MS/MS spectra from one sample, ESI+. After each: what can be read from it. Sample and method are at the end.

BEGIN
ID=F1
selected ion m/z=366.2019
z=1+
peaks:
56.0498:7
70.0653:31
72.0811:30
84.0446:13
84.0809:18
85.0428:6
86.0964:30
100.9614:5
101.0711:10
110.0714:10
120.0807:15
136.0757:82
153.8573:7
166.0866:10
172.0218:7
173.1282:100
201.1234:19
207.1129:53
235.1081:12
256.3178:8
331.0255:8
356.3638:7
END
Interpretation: Tentatively Thr-Val-Phe, CC(C)C(NC(=O)C(N)C(C)O)C(=O)NC(Cc1ccccc1)C(=O)O or a related isomer (C18H27N3O5, [M+H]+). Elutes at 2.3 min.
Peaks:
56.0498 C3H6N+
70.0653 C4H8N+
72.0811 C4H10N+
84.0446 C4H6NO+
84.0809 C5H10N+
86.0964 C5H12N+
101.0711 C4H9N2O+
110.0714 C5H8N3+
120.0807 C8H10N+
136.0757 C8H10NO+
166.0866 C9H12NO2+
173.1282 C8H17N2O2+
201.1234 C9H17N2O3+
207.1129 C11H15N2O2+
235.1081 C12H15N2O3+
Ranked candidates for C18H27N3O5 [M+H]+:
0.58 Thr-Val-Phe, CC(C)C(NC(=O)C(N)C(C)O)C(=O)NC(Cc1ccccc1)C(=O)O
0.03 Val-Thr-Phe, CC(C)C(N)C(=O)NC(C(=O)NC(Cc1ccccc1)C(=O)O)C(C)O
0.39 none of these

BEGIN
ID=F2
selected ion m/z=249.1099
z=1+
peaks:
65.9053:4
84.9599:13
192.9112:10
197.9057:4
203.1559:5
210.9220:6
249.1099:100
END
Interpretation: Likely inorganic or metal-containing ion. A better scan would help confirm this. Elutes at 1.7 min.

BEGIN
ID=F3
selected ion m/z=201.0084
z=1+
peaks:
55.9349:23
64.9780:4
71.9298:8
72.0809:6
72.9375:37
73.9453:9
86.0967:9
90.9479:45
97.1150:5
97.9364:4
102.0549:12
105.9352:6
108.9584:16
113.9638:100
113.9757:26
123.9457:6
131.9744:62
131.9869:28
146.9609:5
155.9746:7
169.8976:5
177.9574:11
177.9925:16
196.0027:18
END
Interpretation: Likely inorganic or metal-containing ion. Elutes at 1.0 min.

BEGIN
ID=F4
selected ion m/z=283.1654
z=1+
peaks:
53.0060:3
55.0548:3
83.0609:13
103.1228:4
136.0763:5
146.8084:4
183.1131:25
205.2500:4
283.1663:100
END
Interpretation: Tentative formulas, best first: C14H23N2O4+ (score 0.82, explains 72%). Top candidate: [M+H]+ of C14H22N2O4. Under C14H23N2O4+: assigned ions: 183.1131 C9H15N2O2+, 136.0763 C8H10NO+, 103.1228 C5H15N2+, 83.0609 C4H7N2+, 55.0548 C4H7+. Elutes at 0.8 min.

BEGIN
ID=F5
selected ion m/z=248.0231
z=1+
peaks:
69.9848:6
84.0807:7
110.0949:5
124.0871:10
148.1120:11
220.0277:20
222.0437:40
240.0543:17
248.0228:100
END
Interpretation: Likely metal adduct ion. Elutes at 2.3 min.

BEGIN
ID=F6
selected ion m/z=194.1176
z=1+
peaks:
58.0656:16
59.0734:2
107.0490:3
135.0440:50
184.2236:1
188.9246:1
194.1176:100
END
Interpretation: [M]+ of C11H16NO2; best candidate, uncertain: (4-carboxyphenyl)methyl-trimethylazanium, C[N+](C)(C)Cc1ccc(C(=O)O)cc1. Elutes at 1.7 min.
Peaks:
58.0656 C3H8N+
107.0490 C7H7O+ (loss of C4H9NO)
135.0440 C8H7O2+ (loss of C3H9N)
194.1176 precursor
Ranked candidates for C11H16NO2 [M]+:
0.58 (4-carboxyphenyl)methyl-trimethylazanium, C[N+](C)(C)Cc1ccc(C(=O)O)cc1
0.06 (3-carboxyphenyl)methyl-trimethylazanium, C[N+](C)(C)Cc1cccc(C(=O)O)c1
0.36 none of these

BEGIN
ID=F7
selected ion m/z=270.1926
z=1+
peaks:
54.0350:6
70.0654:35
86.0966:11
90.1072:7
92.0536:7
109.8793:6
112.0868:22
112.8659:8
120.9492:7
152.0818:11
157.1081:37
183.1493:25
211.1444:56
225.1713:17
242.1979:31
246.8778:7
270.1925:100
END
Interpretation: Ion formula probably C12H24N5O2+. Elutes at 0.7 min.
Peaks:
70.0654 C4H8N+
86.0966 C5H12N+
112.0868 C5H10N3+
152.0818 C7H10N3O+
157.1081 C6H13N4O+
183.1493 C10H19N2O+ (loss of C2H5N3O)
211.1444 C11H19N2O2+ (loss of CH5N3)
225.1713 C11H21N4O+ (loss of CH3NO)
242.1979 C11H24N5O+ (loss of CO)
270.1925 precursor
Ranked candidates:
0.08 cyclo(L-Leu-Arg), CC(C)CC1NC(=O)C(CCCNC(=N)N)NC1=O as [M+H]+
0.05 CCC(C)C(NC(=O)C(N)CCCN=C(N)N)C(=O)O as [M+H-H2O]+
0.87 none of these

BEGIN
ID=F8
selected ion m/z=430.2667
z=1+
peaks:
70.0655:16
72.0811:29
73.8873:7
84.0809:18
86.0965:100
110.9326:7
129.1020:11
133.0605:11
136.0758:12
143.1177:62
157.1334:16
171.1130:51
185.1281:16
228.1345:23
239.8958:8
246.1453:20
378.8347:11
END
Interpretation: Ion formula probably C19H36N5O6+. Elutes at 2.1 min.
Peaks:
70.0655 C4H8N+
72.0811 C4H10N+
84.0809 C5H10N+
86.0965 C5H12N+
129.1020 C6H13N2O+
133.0605 C4H9N2O3+
136.0758 C8H10NO+
143.1177 C7H15N2O+
157.1334 C8H17N2O+
171.1130 C8H15N2O2+
185.1281 C9H17N2O2+
228.1345 C10H18N3O3+
246.1453 C10H20N3O4+

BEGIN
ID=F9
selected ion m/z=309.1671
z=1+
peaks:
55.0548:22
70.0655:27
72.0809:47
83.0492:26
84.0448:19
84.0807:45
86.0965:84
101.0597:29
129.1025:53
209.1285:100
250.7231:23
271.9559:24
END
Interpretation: By mass alone: 129.1025 C6H13N2O+, 101.0597 C5H9O2+, 86.0965 C5H12N+, 84.0807 C5H10N+, 84.0448 C4H6NO+, 83.0492 C5H7O+, 72.0809 C4H10N+, 70.0655 C4H8N+, 55.0548 C4H7+. Possible markers: 86.0965 (leucine or isoleucine immonium), 84.0807 (lysine or pipecolate immonium), 84.0448 (glutamate or glutamine fragment). Tentative formulas, best first: C13H21N6O3+ (score 0.31, explains 87%). Elutes at 2.3 min.

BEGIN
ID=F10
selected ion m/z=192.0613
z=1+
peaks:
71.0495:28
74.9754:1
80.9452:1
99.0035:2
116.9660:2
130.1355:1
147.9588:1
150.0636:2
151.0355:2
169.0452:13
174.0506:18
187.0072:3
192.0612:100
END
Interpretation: Precursor loses H2O to 174.0506. Elutes at 1.0 min.

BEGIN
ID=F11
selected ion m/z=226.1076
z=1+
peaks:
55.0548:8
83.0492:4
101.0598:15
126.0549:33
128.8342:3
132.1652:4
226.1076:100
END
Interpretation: Ion formula probably C11H16NO4+. Elutes at 0.8 min.
Peaks:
55.0548 C4H7+
83.0492 C5H7O+
101.0598 C5H9O2+
126.0549 C6H8NO2+
226.1076 precursor
Ranked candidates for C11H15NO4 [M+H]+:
0.35 5-(3-hydroxy-2-methyl-4-oxo-1-pyridinyl)pentanoic acid, Cc1c(O)c(=O)ccn1CCCCC(=O)O
0.65 none of these

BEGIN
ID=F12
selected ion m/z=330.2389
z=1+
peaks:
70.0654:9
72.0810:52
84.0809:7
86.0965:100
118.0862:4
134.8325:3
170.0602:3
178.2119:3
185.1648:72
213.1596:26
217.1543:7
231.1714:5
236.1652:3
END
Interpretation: Ion C16H32N3O4+, likely [M+H]+ of C16H31N3O4; structure open. Elutes at 2.3 min.
Peaks:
70.0654 C4H8N+
72.0810 C4H10N+
84.0809 C5H10N+
86.0965 C5H12N+
185.1648 C10H21N2O+
213.1596 C11H21N2O2+
217.1543 C10H21N2O3+
231.1714 C11H23N2O3+ (loss of C5H9NO)
Ranked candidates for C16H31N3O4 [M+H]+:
0.11 Leu-Val-Val, CC(C)CC(N)C(=O)NC(C(=O)NC(C(=O)O)C(C)C)C(C)C
0.05 Ile-Val-Val, CCC(C)C(N)C(=O)NC(C(=O)NC(C(=O)O)C(C)C)C(C)C
0.05 Val-Ile-Val, CCC(C)C(NC(=O)C(N)C(C)C)C(=O)NC(C(=O)O)C(C)C
0.03 Val-Leu-Val, CC(C)CC(NC(=O)C(N)C(C)C)C(=O)NC(C(=O)O)C(C)C
0.76 none of these

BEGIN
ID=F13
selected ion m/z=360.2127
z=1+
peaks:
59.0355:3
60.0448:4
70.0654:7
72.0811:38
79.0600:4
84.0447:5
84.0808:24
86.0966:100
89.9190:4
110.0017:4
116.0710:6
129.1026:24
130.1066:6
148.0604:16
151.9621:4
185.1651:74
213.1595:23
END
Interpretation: Tentatively Leu-Val-Glu, CC(C)CC(N)C(=O)NC(C(=O)NC(CCC(=O)O)C(=O)O)C(C)C or a related isomer (C16H29N3O6, [M+H]+). Elutes at 0.6 min.
Peaks:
70.0654 C4H8N+
72.0811 C4H10N+
84.0447 C4H6NO+
84.0808 C5H10N+
86.0966 C5H12N+
116.0710 C5H10NO2+
129.1026 C6H13N2O+
148.0604 C5H10NO4+
185.1651 C10H21N2O+
213.1595 C11H21N2O2+
Ranked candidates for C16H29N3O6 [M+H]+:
0.06 Val-Ile-Glu, CCC(C)C(NC(=O)C(N)C(C)C)C(=O)NC(CCC(=O)O)C(=O)O
0.04 Leu-Val-Glu, CC(C)CC(N)C(=O)NC(C(=O)NC(CCC(=O)O)C(=O)O)C(C)C
0.04 Ile-Val-Glu, CCC(C)C(N)C(=O)NC(C(=O)NC(CCC(=O)O)C(=O)O)C(C)C
0.86 none of these

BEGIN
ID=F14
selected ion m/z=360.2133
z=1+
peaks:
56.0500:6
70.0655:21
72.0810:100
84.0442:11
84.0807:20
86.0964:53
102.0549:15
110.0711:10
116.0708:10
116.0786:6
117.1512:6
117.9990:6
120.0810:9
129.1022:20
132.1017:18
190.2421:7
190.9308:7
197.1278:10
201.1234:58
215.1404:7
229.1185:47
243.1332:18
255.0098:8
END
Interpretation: Ion C16H30N3O6+, likely [M+H]+ of C16H29N3O6; structure open. Elutes at 2.3 min.
Peaks:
56.0500 C3H6N+
70.0655 C4H8N+
72.0810 C4H10N+
84.0442 C4H6NO+
84.0807 C5H10N+
86.0964 C5H12N+
102.0549 C4H8NO2+
110.0711 C5H8N3+
116.0708 C5H10NO2+
120.0810 C8H10N+
129.1022 C6H13N2O+
132.1017 C6H14NO2+
197.1278 C10H17N2O2+
201.1234 C9H17N2O3+
229.1185 C10H17N2O4+
243.1332 C11H19N2O4+
Ranked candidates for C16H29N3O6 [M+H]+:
0.07 Val-Glu-Ile, CCC(C)C(NC(=O)C(CCC(=O)O)NC(=O)C(N)C(C)C)C(=O)O
0.03 Glu-Val-Ile, CCC(C)C(NC(=O)C(NC(=O)C(N)CCC(=O)O)C(C)C)C(=O)O
0.90 none of these

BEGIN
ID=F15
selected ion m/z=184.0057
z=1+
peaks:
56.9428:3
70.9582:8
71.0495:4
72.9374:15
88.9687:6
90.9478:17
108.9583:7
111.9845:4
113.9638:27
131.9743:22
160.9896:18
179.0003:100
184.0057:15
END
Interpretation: Likely inorganic or metal-containing ion. Elutes at 1.1 min.

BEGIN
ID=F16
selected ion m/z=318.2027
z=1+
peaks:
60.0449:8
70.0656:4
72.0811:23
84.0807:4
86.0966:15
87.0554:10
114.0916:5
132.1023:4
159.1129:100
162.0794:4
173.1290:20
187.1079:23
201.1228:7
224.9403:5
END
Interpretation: Tentatively Ser-Val-Leu, CC(C)CC(NC(=O)C(NC(=O)C(N)CO)C(C)C)C(=O)O or a related isomer (C14H27N3O5, [M+H]+). Likely class: Carboxylic acids and derivatives. Elutes at 2.0 min.
Peaks:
60.0449 C2H6NO+
70.0656 C4H8N+
72.0811 C4H10N+
86.0966 C5H12N+
87.0554 C3H7N2O+
114.0916 C6H12NO+
132.1023 C6H14NO2+
159.1129 C7H15N2O2+
173.1290 C8H17N2O2+
187.1079 C8H15N2O3+
201.1228 C9H17N2O3+
Ranked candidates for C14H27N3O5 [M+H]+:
0.20 Ser-Val-Ile, CCC(C)C(NC(=O)C(NC(=O)C(N)CO)C(C)C)C(=O)O
0.15 Ser-Val-Leu, CC(C)CC(NC(=O)C(NC(=O)C(N)CO)C(C)C)C(=O)O
0.07 Ser-Leu-Val, CC(C)CC(NC(=O)C(N)CO)C(=O)NC(C(=O)O)C(C)C
0.58 none of these

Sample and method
Sample origin: Homo sapiens
Instrument: Q Exactive
Material: feces
Clinical group: rheumatoid arthritis
Time: day 0 of diet
Treatment: Rox diet
Data set: Pilot Data - Human Rheumatoid arthritis
Keywords: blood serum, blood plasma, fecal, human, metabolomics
